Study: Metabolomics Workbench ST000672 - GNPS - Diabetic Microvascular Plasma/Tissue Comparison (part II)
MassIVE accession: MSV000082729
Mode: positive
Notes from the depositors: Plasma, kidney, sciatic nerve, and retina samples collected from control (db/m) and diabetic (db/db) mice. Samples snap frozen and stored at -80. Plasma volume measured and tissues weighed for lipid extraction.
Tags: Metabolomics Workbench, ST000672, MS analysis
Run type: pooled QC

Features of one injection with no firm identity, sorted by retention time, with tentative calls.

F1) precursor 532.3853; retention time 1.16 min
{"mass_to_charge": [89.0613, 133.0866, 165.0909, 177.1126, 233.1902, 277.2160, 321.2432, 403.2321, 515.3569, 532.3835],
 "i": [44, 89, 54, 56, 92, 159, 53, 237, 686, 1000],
 "annotation": ["", "", "C10H13O2+", "", "C16H25O+", "C18H29O2+", "", "C20H35O8+ loss of C8H19N", "C28H51O8+ loss of NH3", "C28H54NO8+ (precursor)"]}
ID: Likely CC(C)(C)CC(C)(C)c1ccc(OCCOCCOCCOCCOCCOCCOCCO)cc1 (C28H50O8, [M+NH4]+). Confidence 0.73.
Ranked candidates for C28H50O8 [M+NH4]+: CC(C)(C)CC(C)(C)c1ccc(OCCOCCOCCOCCOCCOCCOCCO)cc1 73% | CCCCCC(C)(C)c1ccc(OCCOCCOCCOCCOCCOCCOCCO)cc1 3% | none of these 24%

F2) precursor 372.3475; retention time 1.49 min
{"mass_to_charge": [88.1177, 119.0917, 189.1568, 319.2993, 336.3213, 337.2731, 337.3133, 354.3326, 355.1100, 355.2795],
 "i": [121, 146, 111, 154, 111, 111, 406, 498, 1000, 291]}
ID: No formula scored well. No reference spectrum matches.

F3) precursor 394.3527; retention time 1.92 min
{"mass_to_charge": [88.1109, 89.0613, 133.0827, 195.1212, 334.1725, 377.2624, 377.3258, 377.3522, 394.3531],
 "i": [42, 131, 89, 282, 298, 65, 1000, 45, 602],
 "annotation": ["", "", "", "", "", "", "C21H45O5+ loss of NH3", "", "C21H48NO5+ (precursor)"]}
ID: C21H48NO5+; most likely C21H44O5 as [M+NH4]+. No structure assigned. Likely class: Organooxygen compounds. A better scan would help confirm this. Confidence 0.79.
Ranked candidates for C21H44O5 [M+NH4]+: 2-[2-[2-(2-tridecoxyethoxy)ethoxy]ethoxy]ethanol, CCCCCCCCCCCCCOCCOCCOCCOCCO 21% | none of these 79%

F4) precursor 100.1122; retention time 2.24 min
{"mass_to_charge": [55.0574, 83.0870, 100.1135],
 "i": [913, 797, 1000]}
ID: The ion is C6H14N+.

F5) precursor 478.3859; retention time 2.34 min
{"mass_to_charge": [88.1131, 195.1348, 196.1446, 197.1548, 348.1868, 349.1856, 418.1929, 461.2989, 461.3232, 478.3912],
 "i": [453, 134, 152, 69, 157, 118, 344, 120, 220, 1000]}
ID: The ion is C29H52NO4+. A better scan would help confirm this.

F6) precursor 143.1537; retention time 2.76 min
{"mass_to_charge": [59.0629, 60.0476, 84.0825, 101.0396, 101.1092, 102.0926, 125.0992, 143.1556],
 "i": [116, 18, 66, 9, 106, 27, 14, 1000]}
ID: Ion formula probably C8H19N2+. A better scan would help confirm this.

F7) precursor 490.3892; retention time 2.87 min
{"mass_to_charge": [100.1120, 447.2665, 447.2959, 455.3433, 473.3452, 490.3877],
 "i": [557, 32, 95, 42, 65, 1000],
 "annotation": ["C6H14N+", "", "", "", "", "C30H52NO4+ (precursor)"]}
ID: Ion formula probably C30H52NO4+. A better scan would help confirm this. Confidence 0.72.

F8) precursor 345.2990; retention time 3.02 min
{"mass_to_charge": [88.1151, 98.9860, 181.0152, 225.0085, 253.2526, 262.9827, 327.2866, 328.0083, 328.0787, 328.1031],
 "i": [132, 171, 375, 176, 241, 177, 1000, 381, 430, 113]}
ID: The ion is C20H41O4+. A better scan would help confirm this.

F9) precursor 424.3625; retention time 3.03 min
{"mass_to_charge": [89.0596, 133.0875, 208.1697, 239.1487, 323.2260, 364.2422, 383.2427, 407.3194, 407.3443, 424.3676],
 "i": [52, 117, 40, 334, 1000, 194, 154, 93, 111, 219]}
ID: The ion is C22H50NO6+. A better scan would help confirm this.

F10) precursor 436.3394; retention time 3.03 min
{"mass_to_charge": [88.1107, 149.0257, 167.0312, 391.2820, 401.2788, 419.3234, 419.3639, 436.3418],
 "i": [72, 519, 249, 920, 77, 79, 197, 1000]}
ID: Ion formula probably C26H46NO4+. A better scan would help confirm this.

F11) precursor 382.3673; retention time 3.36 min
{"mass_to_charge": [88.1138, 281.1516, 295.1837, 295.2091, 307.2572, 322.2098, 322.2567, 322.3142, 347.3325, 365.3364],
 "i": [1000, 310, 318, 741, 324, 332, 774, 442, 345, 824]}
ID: Ion formula probably C24H48NO2+.

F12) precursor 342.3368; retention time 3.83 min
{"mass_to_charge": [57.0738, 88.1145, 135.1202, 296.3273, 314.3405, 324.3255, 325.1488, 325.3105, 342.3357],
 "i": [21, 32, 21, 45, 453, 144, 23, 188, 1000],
 "annotation": ["", "", "", "", "C20H44NO+ loss of CO", "C21H42NO+ loss of H2O", "", "C21H41O2+ loss of NH3", "C21H44NO2+ (precursor)"]}
ID: Ion formula probably C21H44NO2+. A better scan would help confirm this. Confidence 0.78.

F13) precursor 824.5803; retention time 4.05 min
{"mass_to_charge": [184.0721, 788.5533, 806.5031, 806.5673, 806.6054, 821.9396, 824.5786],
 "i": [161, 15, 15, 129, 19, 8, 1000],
 "annotation": ["C9H12O4+•", "", "", "C46H81NO8P+ loss of H2O", "", "", "C46H83NO9P+ (precursor)"]}
ID: Ion formula probably C46H83NO9P+. Confidence 0.72.

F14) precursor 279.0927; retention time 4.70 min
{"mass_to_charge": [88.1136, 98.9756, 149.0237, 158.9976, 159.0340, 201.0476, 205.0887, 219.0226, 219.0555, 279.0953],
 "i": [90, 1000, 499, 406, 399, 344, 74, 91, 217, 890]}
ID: The ion is C18H16OP+. Much of the strong signal is not assigned to this ion.

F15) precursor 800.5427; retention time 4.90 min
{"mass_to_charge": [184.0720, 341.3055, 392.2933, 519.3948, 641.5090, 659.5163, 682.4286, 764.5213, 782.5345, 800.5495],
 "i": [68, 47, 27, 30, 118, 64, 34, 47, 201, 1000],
 "annotation": ["C9H12O4+•", "C21H41O3+", "", "C32H56O3P+", "", "C41H72O4P+ loss of C2H7NO6", "", "C43H75NO8P+ loss of 2 H2O", "C43H77NO9P+ loss of H2O", "C43H79NO10P+ (precursor)"]}
ID: Ion formula probably C43H79NO10P+. Likely class: Glycerophospholipids. Confidence 0.80.

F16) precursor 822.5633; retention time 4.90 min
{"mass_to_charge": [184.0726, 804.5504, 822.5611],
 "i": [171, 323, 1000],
 "annotation": ["C5H15NO4P+", "C46H79NO8P+ loss of H2O", "C46H81NO9P+ (precursor)"]}
ID: Probably PC 38:6;O, C46H80NO9P, as [M+H]+. Confidence 0.82.

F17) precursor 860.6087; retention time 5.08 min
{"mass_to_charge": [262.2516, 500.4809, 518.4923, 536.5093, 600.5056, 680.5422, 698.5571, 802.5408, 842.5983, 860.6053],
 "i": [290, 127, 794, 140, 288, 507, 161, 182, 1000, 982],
 "annotation": ["C18H32N+", "", "C34H64NO2+", "", "", "", "C40H76NO8+ loss of C6H10O5", "C43H78O13+•", "C46H84NO12+ loss of H2O", "C46H86NO13+ (precursor)"]}
ID: A weak lead: Hex2Cer 34:2;O2, C46H85NO13, [M+H]+. Confidence 0.79.

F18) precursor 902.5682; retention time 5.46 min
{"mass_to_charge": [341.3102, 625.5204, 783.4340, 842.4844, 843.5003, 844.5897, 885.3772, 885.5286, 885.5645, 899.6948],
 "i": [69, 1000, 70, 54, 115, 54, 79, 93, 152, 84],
 "annotation": ["", "", "", "", "C44H76O13P+ loss of C3H9N", "", "", "", "", ""]}
ID: C47H85NO13P+; most likely C47H81O13P as [M+NH4]+. No structure assigned. A better scan would help confirm this. Confidence 0.75.

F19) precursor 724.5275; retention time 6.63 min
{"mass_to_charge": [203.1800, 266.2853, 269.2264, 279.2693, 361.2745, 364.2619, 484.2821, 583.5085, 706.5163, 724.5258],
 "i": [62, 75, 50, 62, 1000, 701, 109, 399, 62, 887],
 "annotation": ["C15H23+", "C18H36N+", "C20H29+", "C19H35O+", "C23H37O3+", "", "C25H43NO6P+", "C39H67O3+ loss of C2H8NO4P", "C41H73NO6P+ loss of H2O", "C41H75NO7P+ (precursor)"]}
ID: A weak lead: PE O-36:5, C41H74NO7P, [M+H]+. Confidence 0.59.

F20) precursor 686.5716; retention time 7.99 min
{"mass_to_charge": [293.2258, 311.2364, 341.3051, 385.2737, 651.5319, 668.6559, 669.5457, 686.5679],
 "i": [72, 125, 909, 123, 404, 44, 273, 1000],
 "annotation": ["C22H29+", "C22H31O+", "C21H41O3+", "C25H37O3+", "C43H71O4+ loss of H2O + NH3", "", "C43H73O5+ loss of NH3", "C43H76NO5+ (precursor)"]}
ID: Ion formula probably C43H76NO5+.

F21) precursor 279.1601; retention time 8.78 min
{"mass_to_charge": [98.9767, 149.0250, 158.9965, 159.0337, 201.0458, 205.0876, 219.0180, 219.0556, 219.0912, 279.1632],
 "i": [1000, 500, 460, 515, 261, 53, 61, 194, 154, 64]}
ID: Likely calcium adduct ion: CaC10H27N2O4+. Confidence 0.73.

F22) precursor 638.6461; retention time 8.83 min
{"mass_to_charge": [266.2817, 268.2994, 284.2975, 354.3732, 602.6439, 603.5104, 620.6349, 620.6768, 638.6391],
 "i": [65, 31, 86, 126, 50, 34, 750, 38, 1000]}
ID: Precursor loses H2O to 620.6349. Formula candidates: C41H84NO3+ 0.91. Top candidate: [M+H]+ of C41H83NO3. Assuming C41H84NO3+: assigned ions: 620.6349 C41H82NO2+, 354.3732 C23H48NO+, 268.2994 C18H38N+. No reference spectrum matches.

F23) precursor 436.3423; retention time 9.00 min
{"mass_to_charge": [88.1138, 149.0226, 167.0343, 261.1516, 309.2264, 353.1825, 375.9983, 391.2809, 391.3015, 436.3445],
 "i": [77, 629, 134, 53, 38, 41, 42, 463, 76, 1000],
 "annotation": ["", "C8H5O3+", "C8H7O4+", "", "", "", "", "", "", "C26H46NO4+ (precursor)"]}
ID: C26H46NO4+; most likely C26H42O4 as [M+NH4]+. No structure assigned. Likely class: Benzene and substituted derivatives. A better scan would help confirm this. Confidence 0.80.

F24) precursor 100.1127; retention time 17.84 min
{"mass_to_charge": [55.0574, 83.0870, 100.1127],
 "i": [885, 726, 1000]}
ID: The ion is C6H14N+.

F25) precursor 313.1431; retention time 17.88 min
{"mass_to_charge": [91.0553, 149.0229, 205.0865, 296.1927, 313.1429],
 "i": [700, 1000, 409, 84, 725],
 "annotation": ["C7H7+", "C8H5O3+ loss of C11H16O", "C12H13O3+ loss of C7H8O", "", "C19H21O4+ (precursor)"]}
ID: [M+H]+ of C19H20O4; probably Benzyl butyl phthalate, CCCCOC(=O)c1ccccc1C(=O)OCc1ccccc1 or a near isomer. Likely class: Benzene and substituted derivatives. Confidence 0.81.
Ranked candidates for C19H20O4 [M+H]+: Benzyl butyl phthalate, CCCCOC(=O)c1ccccc1C(=O)OCc1ccccc1 45% | none of these 55%

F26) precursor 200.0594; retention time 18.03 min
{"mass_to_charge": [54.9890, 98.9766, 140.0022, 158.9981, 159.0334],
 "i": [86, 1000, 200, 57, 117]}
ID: Likely calcium adduct ion: CaC7H14NO3+. Confidence 0.58.

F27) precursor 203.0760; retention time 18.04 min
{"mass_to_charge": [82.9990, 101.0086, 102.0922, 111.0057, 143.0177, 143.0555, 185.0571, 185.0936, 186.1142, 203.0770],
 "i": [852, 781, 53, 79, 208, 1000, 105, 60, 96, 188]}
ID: Precursor loses C2H4O2 to 143.0555. No formula scored well. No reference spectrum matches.

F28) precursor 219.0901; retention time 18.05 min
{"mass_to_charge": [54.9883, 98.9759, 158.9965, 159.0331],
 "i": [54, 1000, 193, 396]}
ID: Reads as metal adduct ion. Confidence 0.71.

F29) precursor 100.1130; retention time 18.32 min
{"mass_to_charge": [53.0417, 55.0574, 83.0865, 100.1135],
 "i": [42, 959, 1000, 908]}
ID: Precursor loses NH3 to 83.0865. Low-mass fragments fit 83.0865 C6H11+. No formula scored well. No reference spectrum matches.

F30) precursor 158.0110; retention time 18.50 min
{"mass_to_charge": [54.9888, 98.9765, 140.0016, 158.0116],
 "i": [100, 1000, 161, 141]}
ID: Reads as inorganic or metal-containing ion. Confidence 0.80.
